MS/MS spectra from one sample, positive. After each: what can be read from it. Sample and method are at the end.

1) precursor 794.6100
125.0008 3
146.9819 5
184.0739 100 C5H15NO4P+
185.0768 5
542.4912 6
606.5521 4
666.4836 10 C38H69NO6P+ (loss of C8H16O)
725.5574 13
726.5616 6
794.6051 6 C46H85NO7P+ precursor
ID: Likely formula C46H84NO7P ([M+H]+, ion C46H85NO7P+). Likely class: Glycerophospholipids. Elutes at 493 s.

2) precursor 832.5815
146.9822 22 C2H5NaO4P+
184.0739 100
645.4858 6
646.4864 9
649.5189 12
770.4805 8
773.5101 11 C43H75NaO8P+ (loss of C3H9N)
774.5150 7
829.5560 10
832.5824 23 C46H84NNaO8P+ precursor
ID: Tentative composition C46H84NNaO8P+. Likely class: Glycerophospholipids. Elutes at 517 s.

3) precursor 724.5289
146.9822 40
184.0736 100 C5H15NO4P+
185.0773 13
361.2742 49 C23H37O3+
523.4750 16 C33H63O4+
542.4888 21
544.5089 21 C36H66NO2+ (loss of C5H9O5P)
666.4892 19 C38H69NO6P+ (loss of C3H6O)
668.5026 23 C38H71NO6P+ (loss of C3H4O)
669.4490 16
ID: Tentative composition C41H75NO7P+. Elutes at 534 s.

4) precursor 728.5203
86.0963 12 C5H12N+
146.9822 85 C2H5NaO4P+
184.0744 100
339.2923 13
523.4733 30
545.4557 36
668.4991 16 C36H72NNaO6P+ (loss of C2H4O2)
669.4485 34 C35H67NaO8P+ (loss of C3H9N)
670.4545 15
728.5206 58 C38H76NNaO8P+ precursor
ID: Tentative composition C38H76NNaO8P+. Likely class: Glycerophospholipids. Elutes at 537 s.

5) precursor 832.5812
146.9821 58 C2H5NaO4P+
184.0737 100
647.4996 23
649.5173 47
650.5205 24
771.4954 17
773.5098 44 C43H75NaO8P+ (loss of C3H9N)
774.5142 20
830.5645 30
832.5817 73 C46H84NNaO8P+ precursor
ID: Tentative composition C46H84NNaO8P+. Likely class: Glycerophospholipids. Elutes at 541 s.

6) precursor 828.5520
146.9820 85 C2H5NaO4P+
184.0735 100
645.4857 21
647.5024 41
649.5179 59
650.5208 16
769.4746 17 C43H71NaO8P+ (loss of C3H9N)
771.4944 35 C43H73NaO8P+ (loss of C3H7N)
773.5092 49
828.5526 21 C46H80NNaO8P+ precursor
ID: Tentative composition C46H80NNaO8P+. Elutes at 542 s.

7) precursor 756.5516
146.9824 22
184.0740 100 C5H15NO4P+
185.0769 3
551.5042 4 C35H67O4+
571.4702 5 C37H63O4+ (loss of C5H16NO4P)
573.4856 5 C37H65O4+ (loss of C5H14NO4P)
695.4640 6
697.4785 6 C39H70O8P+ (loss of C3H9N)
754.5380 10
756.5511 10 C42H79NO8P+ precursor
ID: Likely formula C42H78NO8P ([M+H]+, ion C42H79NO8P+). Likely class: Glycerophospholipids. Elutes at 546 s.

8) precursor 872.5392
86.0971 6 C5H12N+
146.9822 21 C2H5NaO4P+
184.0731 6
621.4872 37
622.4928 16
745.4786 41
746.4813 21
804.5538 100
805.5532 60
806.5575 14
ID: Tentative composition C47H80NNaO10P+. Another ion of the same compound would help confirm this. Elutes at 548 s.

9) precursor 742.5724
86.0970 3
146.9826 8
184.0740 100 C5H15NO4P+
185.0765 4
537.5257 5 C35H69O3+
681.4864 2
683.5007 15 C39H72O7P+ (loss of C3H9N)
684.5029 6
740.5624 2
742.5726 12 C42H81NO7P+ precursor
ID: Probably PC O-34:3, C42H80NO7P, as [M+H]+. Elutes at 558 s.

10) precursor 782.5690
146.9824 47 C2H5NaO4P+
184.0741 100
575.5056 8
577.5207 9
597.4873 15
599.5015 13
721.4797 15
723.4943 15 C39H73NaO8P+ (loss of C3H9N)
780.5532 23
782.5683 31 C42H82NNaO8P+ precursor
ID: Tentative composition C42H82NNaO8P+. Likely class: Glycerophospholipids. Elutes at 562 s.

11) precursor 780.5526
146.9823 100 C2H5NaO4P+
184.0741 83
575.5043 20
597.4864 41
598.4899 16
599.5012 26
721.4783 38 C39H71NaO8P+ (loss of C3H9N)
722.4827 18
723.4932 28 C39H73NaO8P+ (loss of C3H7N)
780.5522 61 C42H80NNaO8P+ precursor
ID: Tentatively the lipid PC 34:2 (C42H80NO8P, [M+Na]+). Elutes at 567 s.

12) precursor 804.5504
146.9824 100 C2H5NaO4P+
184.0740 60
601.5190 16
621.4871 25
623.5021 38
625.5187 22
745.4800 18 C41H71NaO8P+ (loss of C3H9N)
747.4952 39 C41H73NaO8P+ (loss of C3H7N)
749.5096 24
804.5549 22 C44H80NNaO8P+ precursor
ID: Tentative composition C44H80NNaO8P+. Likely class: Glycerophospholipids. Elutes at 575 s.

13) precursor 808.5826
146.9823 69 C2H5NaO4P+
184.0739 100
623.5020 24
624.5057 13
625.5175 18
747.4954 22
748.4971 11
749.5115 19 C41H75NaO8P+ (loss of C3H9N)
806.5678 42
808.5840 32 C44H84NNaO8P+ precursor
ID: Tentative composition C44H84NNaO8P+. Likely class: Glycerophospholipids. Elutes at 577 s.

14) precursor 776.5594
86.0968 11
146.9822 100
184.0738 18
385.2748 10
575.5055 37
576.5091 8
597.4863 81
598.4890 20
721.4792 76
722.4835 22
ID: Tentative composition C45H79NO7P+. Much of the strong signal is not assigned to this ion. Elutes at 578 s.

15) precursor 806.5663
146.9822 100
184.0740 76 C5H15NO4P+
601.5201 16 C39H69O4+
623.5029 33
624.5043 14
625.5150 24
747.4927 34 C43H72O8P+ (loss of C3H9N)
748.4969 16
749.5090 25 C43H74O8P+ (loss of C3H7N)
806.5675 51 C46H81NO8P+ precursor
ID: Composition C46H81NO8P+; not identified further. Likely class: Glycerophospholipids. Elutes at 580 s.

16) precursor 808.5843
146.9824 100 C2H5NaO4P+
184.0735 68
623.5023 45
624.5046 19
625.5155 25
747.4954 42
748.4968 21
749.5073 35 C41H75NaO8P+ (loss of C3H9N)
806.5680 63
808.5812 57 C44H84NNaO8P+ precursor
ID: Tentative composition C44H84NNaO8P+. Likely class: Glycerophospholipids. Elutes at 600 s.

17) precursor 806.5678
146.9823 100 C2H5NaO4P+
184.0741 44
226.9537 19
601.5163 21
623.5021 39
625.5174 30
747.4938 43 C41H73NaO8P+ (loss of C3H9N)
748.4982 21
749.5074 39 C41H75NaO8P+ (loss of C3H7N)
806.5684 61 C44H82NNaO8P+ precursor
ID: Tentative composition C44H82NNaO8P+. Likely class: Glycerophospholipids. Elutes at 615 s.

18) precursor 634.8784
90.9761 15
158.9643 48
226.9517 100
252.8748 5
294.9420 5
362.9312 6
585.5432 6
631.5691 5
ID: Reads as inorganic or metal-containing ion. Elutes at 617 s.

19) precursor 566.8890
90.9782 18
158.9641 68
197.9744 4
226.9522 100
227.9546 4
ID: Reads as inorganic or metal-containing ion. Elutes at 623 s.

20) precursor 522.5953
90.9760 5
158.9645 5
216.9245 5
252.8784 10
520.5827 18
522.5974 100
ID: Tentative composition C36H76N+. Elutes at 637 s.

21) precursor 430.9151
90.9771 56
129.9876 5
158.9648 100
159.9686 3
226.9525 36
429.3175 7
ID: Reads as salt cluster ion (C6H6O12Na7+). Elutes at 643 s.

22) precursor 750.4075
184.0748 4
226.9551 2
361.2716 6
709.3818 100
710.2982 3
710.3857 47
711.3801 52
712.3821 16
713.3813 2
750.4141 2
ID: Tentative formulas, best first: C39H60NO13+ (score 0.21, explains 73%). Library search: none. Elutes at 646 s.

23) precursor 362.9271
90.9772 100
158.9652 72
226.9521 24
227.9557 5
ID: Reads as inorganic or metal-containing ion. Elutes at 649 s.

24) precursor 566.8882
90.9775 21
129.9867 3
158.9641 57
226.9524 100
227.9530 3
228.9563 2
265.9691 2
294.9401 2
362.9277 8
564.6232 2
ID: Reads as inorganic or metal-containing ion. Elutes at 653 s.

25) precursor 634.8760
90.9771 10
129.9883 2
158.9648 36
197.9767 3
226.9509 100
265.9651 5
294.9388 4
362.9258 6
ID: Reads as inorganic or metal-containing ion. Elutes at 656 s.

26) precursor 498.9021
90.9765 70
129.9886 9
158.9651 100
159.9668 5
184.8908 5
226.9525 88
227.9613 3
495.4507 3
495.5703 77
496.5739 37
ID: Reads as inorganic or metal-containing ion. Elutes at 661 s.

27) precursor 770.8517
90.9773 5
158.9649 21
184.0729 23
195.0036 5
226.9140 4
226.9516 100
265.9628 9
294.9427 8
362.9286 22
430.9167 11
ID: Reads as salt cluster ion (C11H7O18F6Na10+). A better scan would help confirm this. Elutes at 671 s.

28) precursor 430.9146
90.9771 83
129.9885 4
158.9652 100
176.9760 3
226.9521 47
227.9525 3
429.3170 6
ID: Reads as salt cluster ion (C6H6O12Na7+). Elutes at 674 s.

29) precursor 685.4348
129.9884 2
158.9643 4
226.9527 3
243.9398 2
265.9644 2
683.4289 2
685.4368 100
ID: Composition C42H63NaO4P+; not identified further. Another ion of the same compound would help confirm this. Elutes at 681 s.

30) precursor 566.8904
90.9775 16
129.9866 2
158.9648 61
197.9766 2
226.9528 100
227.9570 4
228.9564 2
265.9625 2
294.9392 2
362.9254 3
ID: Reads as inorganic or metal-containing ion. Elutes at 685 s.

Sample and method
Source: Mus musculus
Acquired on: impact
Preparation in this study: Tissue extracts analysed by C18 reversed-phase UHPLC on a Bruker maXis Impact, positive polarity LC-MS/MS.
This injection: material: vagina; method: C18 RP-UHPLC positive maXis Impact
Tags: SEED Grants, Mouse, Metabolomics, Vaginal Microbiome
